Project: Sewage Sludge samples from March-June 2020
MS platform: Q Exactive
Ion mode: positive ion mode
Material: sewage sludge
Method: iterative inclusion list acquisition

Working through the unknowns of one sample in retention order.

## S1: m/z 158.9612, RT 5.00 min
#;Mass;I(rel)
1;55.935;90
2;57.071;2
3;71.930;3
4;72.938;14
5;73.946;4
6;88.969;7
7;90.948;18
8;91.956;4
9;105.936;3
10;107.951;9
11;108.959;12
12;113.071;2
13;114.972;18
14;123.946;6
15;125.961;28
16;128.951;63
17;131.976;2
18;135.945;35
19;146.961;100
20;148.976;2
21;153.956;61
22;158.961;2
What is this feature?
Likely inorganic or metal-containing ion. (p = 0.80)

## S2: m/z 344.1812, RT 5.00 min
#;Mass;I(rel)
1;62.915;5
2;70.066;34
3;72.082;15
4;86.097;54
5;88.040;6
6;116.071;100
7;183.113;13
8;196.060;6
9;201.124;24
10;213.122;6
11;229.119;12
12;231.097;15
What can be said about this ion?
Tentatively Leu-Asp-Pro, CC(C)CC(N)C(=O)NC(CC(=O)O)C(=O)N1CCCC1C(=O)O or a related isomer (C15H25N3O6, [M+H]+). Likely class: Polypeptides. (p = 0.52).
Possible structures for C15H25N3O6 [M+H]+ (probability): 18% Ile-Asp-Pro, CCC(C)C(N)C(=O)NC(CC(=O)O)C(=O)N1CCCC1C(=O)O; 17% Leu-Asp-Pro, CC(C)CC(N)C(=O)NC(CC(=O)O)C(=O)N1CCCC1C(=O)O; 65% not listed
Assigned peaks: m/z 231.097 C9H15N2O5+ loss of C6H11NO; m/z 229.119 C10H17N2O4+ loss of C5H9NO2; m/z 201.124 C9H17N2O3+ loss of C6H9NO3; m/z 183.113 C9H15N2O2+ loss of C6H11NO4; m/z 116.071 C5H10NO2+; m/z 88.040 C3H6NO2+; m/z 86.097 C5H12N+; m/z 72.082 C4H10N+; m/z 70.066 C4H8N+

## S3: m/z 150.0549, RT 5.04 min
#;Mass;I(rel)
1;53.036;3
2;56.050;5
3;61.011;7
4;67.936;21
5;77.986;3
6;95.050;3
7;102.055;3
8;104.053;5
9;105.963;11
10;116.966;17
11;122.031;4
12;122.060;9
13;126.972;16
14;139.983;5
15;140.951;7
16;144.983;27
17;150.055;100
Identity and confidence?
Best ion formula, uncertain: C8H8NO2+. The call may need more than this one scan.

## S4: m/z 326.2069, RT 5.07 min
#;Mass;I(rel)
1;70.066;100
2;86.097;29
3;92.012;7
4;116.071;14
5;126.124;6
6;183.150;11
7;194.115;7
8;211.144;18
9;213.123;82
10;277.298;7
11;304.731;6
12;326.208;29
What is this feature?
Tentatively Ile-Pro-Pro, CCC(C)C(N)C(=O)N1CCCC1C(=O)N1CCCC1C(=O)O or a related isomer (C16H27N3O4, [M+H]+). (p = 0.56).
Possible structures for C16H27N3O4 [M+H]+ (probability): 56% Ile-Pro-Pro, CCC(C)C(N)C(=O)N1CCCC1C(=O)N1CCCC1C(=O)O; 13% Leu-Pro-Pro, CC(C)CC(N)C(=O)N1CCCC1C(=O)N1CCCC1C(=O)O; 31% not listed
Assigned peaks: m/z 326.208 C16H28N3O4+ precursor; m/z 213.123 C10H17N2O3+ loss of C6H11NO; m/z 211.144 C11H19N2O2+ loss of C5H9NO2; m/z 194.115 C6H16N3O4+ loss of C10H12; m/z 183.150 C10H19N2O+ loss of C6H9NO3; m/z 116.071 C5H10NO2+; m/z 86.097 C5H12N+; m/z 70.066 C4H8N+

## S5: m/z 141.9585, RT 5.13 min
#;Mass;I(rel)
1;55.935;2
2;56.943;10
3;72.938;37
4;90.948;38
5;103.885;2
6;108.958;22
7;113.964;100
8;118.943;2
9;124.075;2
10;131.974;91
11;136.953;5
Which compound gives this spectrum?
Likely inorganic or metal-containing ion. (p = 0.80)

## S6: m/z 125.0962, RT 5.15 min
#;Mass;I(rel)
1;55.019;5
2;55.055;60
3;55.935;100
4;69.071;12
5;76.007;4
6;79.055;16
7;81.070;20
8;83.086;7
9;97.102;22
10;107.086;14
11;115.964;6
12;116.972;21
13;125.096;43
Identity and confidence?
Composition C8H13O+; not identified further. (p = 0.95).
Assigned peaks: m/z 125.096 C8H13O+ precursor; m/z 107.086 C8H11+ loss of H2O; m/z 97.102 C7H13+ loss of CO; m/z 83.086 C6H11+ loss of C2H2O; m/z 81.070 C6H9+ loss of C2H4O; m/z 79.055 C6H7+ loss of C2H6O; m/z 69.071 C5H9+ loss of C3H4O; m/z 55.055 C4H7+ loss of C4H6O; m/z 55.019 C3H3O+ loss of C5H10

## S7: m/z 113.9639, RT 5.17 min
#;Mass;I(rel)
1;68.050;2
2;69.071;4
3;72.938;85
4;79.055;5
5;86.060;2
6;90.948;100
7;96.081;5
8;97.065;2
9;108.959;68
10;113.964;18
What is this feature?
Probably not a sample metabolite as such: iron adduct ion, FeC2H4NO+. (p = 0.97)

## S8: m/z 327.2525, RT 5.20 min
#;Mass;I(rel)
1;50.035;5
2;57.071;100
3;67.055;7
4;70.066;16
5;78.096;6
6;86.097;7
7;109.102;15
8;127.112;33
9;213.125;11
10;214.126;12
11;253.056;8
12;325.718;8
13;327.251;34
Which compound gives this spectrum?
By mass alone: 127.112 C8H15O+, 109.102 C8H13+, 86.097 C5H12N+. No confident formula. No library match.

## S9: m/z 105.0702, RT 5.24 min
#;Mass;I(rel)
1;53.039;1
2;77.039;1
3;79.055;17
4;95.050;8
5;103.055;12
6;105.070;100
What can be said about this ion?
Composition C8H9+; not identified further.

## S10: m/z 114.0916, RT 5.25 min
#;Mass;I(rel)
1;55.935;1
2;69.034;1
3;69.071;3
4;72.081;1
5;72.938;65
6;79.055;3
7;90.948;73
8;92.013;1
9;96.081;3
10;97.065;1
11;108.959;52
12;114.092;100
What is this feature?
Best ion formula, uncertain: C6H12NO+. Some main peaks are unassigned, so the spectrum may be mixed.

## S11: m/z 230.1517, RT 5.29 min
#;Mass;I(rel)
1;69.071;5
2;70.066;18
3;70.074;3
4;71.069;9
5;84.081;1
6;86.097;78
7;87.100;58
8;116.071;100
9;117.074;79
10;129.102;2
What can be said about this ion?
By mass alone: 116.071 C5H10NO2+, 86.097 C5H12N+. No confident formula. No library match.

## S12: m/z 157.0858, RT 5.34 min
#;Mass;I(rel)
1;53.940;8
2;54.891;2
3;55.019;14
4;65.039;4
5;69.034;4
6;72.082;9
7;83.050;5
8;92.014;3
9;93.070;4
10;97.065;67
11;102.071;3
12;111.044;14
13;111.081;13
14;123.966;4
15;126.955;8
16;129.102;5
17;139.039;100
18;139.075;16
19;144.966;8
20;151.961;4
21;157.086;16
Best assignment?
Composition C8H13O3+; not identified further. (p = 0.99).
Possible structures for C8H12O3 [M+H]+ (probability): 5% acetyl (E)-hex-3-enoate, CCC=CCC(=O)OC(C)=O; 4% [(E)-4-hydroxybut-2-enyl] cyclopropanecarboxylate, O=C(OCC=CCO)C1CC1; 4% CC=CC(=O)OCC=CCO (in silico); 87% not listed
Assigned peaks: m/z 157.086 C8H13O3+ precursor; m/z 139.075 C8H11O2+ loss of H2O; m/z 111.081 C7H11O+ loss of CH2O2; m/z 111.044 C6H7O2+ loss of C2H6O; m/z 97.065 C6H9O+ loss of C2H4O2; m/z 83.050 C5H7O+ loss of C3H6O2; m/z 69.034 C4H5O+ loss of C4H8O2; m/z 65.039 C5H5+ loss of C3H8O3; m/z 55.019 C3H3O+ loss of C5H10O2

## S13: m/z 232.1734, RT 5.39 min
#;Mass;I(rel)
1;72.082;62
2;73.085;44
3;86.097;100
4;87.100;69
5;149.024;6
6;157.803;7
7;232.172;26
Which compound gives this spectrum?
Tentatively ValylIsoleucine, CCC(C)C(NC(=O)C(N)C(C)C)C(=O)O or a related isomer (C11H22N2O3, [M+H]+). What was isolated is the M+1 isotope of that ion. (p = 0.51)

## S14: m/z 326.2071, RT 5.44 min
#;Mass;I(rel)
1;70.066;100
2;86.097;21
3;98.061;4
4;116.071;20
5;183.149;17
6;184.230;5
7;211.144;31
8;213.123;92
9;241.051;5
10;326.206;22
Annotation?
Tentatively Ile-Pro-Pro, CCC(C)C(N)C(=O)N1CCCC1C(=O)N1CCCC1C(=O)O or a related isomer (C16H27N3O4, [M+H]+). Likely class: Polypeptides. (p = 0.57).
Possible structures for C16H27N3O4 [M+H]+ (probability): 57% Ile-Pro-Pro, CCC(C)C(N)C(=O)N1CCCC1C(=O)N1CCCC1C(=O)O; 13% Leu-Pro-Pro, CC(C)CC(N)C(=O)N1CCCC1C(=O)N1CCCC1C(=O)O; 30% not listed
Assigned peaks: m/z 326.206 C16H28N3O4+ precursor; m/z 213.123 C10H17N2O3+ loss of C6H11NO; m/z 211.144 C11H19N2O2+ loss of C5H9NO2; m/z 183.149 C10H19N2O+ loss of C6H9NO3; m/z 116.071 C5H10NO2+; m/z 98.061 C5H8NO+; m/z 86.097 C5H12N+; m/z 70.066 C4H8N+

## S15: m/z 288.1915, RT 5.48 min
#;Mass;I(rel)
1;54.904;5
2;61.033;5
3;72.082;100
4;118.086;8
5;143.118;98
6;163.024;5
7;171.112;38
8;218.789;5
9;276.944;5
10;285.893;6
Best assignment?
[M+H]+ of C13H25N3O4; probably Ala-Val-Val, CC(N)C(=O)NC(C(=O)NC(C(=O)O)C(C)C)C(C)C or a near isomer. Likely class: Polypeptides. (p = 0.70).
Possible structures for C13H25N3O4 [M+H]+ (probability): 70% Ala-Val-Val, CC(N)C(=O)NC(C(=O)NC(C(=O)O)C(C)C)C(C)C; 30% not listed
Assigned peaks: m/z 171.112 C8H15N2O2+ loss of C5H11NO2; m/z 143.118 C7H15N2O+ loss of C6H11NO3; m/z 118.086 C5H12NO2+ loss of C8H14N2O2; m/z 72.082 C4H10N+

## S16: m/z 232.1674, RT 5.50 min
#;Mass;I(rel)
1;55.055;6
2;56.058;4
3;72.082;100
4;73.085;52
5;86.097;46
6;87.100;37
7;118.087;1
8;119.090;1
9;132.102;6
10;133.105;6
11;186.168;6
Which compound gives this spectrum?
By mass alone: 86.097 C5H12N+, 72.082 C4H10N+. No confident formula. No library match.

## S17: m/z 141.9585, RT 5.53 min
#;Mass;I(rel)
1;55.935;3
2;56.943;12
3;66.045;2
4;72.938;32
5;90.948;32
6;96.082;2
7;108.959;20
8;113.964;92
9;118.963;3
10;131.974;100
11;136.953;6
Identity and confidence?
Likely inorganic or metal-containing ion. (p = 0.80)

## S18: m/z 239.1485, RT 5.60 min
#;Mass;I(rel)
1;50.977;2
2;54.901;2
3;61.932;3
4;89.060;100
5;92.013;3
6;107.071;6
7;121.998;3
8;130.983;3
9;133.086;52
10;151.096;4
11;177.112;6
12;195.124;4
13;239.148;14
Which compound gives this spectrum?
[M+H]+ of C10H22O6, probably pentaethylene glycol, OCCOCCOCCOCCOCCO. Likely class: Organooxygen compounds. (p = 0.90).
Possible structures for C10H22O6 [M+H]+ (probability): 90% pentaethylene glycol, OCCOCCOCCOCCOCCO; 10% not listed
Assigned peaks: m/z 239.148 C10H23O6+ precursor; m/z 195.124 C8H19O5+ loss of C2H4O; m/z 177.112 C8H17O4+ (*CCOCCOCCOCCO); m/z 133.086 C6H13O3+ (*CCOCCOCCO); m/z 107.071 C4H11O3+ (*OCCOCCO); m/z 89.060 C4H9O2+ (*CCOCCO)

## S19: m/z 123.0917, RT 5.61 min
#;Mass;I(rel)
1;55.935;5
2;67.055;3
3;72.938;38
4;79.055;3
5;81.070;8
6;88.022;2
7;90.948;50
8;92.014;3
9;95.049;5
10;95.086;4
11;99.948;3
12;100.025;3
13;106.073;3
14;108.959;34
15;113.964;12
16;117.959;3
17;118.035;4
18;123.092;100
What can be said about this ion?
Best ion formula, uncertain: C7H11N2+. The call may need more than this one scan. Some main peaks are unassigned, so the spectrum may be mixed.

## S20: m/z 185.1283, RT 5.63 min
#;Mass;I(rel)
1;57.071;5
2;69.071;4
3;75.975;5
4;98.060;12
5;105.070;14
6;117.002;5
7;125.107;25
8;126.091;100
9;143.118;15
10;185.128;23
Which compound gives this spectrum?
[M+H]+ of C9H16N2O2, probably N-[3-(2-oxopyrrolidin-1-yl)propyl]acetamide, CC(=O)NCCCN1CCCC1=O. Likely class: Pyrrolidines. (p = 0.75).
Possible structures for C9H16N2O2 [M+H]+ (probability): 75% N-[3-(2-oxopyrrolidin-1-yl)propyl]acetamide, CC(=O)NCCCN1CCCC1=O; 25% not listed
Assigned peaks: m/z 185.128 C9H17N2O2+ precursor; m/z 143.118 C7H15N2O+ loss of C2H2O; m/z 126.091 C7H12NO+ (*CCCN1CCCC1=O); m/z 125.107 C7H13N2+ loss of C2H4O2; m/z 105.070 C8H9+ loss of CH8N2O2; m/z 98.060 C5H8NO+ loss of C4H9NO; m/z 69.071 C5H9+ loss of C4H8N2O2; m/z 57.071 C4H9+ loss of C5H8N2O2

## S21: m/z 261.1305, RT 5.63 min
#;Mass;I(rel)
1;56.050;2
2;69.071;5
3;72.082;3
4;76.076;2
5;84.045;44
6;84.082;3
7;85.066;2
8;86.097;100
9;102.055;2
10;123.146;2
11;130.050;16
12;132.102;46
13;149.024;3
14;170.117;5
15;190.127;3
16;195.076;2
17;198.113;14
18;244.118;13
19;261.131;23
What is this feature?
By mass alone: 132.102 C6H14NO2+. No confident formula. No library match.

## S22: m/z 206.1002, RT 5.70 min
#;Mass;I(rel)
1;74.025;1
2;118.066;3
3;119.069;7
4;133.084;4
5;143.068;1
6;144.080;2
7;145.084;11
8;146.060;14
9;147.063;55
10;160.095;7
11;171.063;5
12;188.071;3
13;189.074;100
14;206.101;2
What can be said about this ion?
Composition C11H13N2O2+; not identified further. What was isolated is the M+1 isotope of that ion.
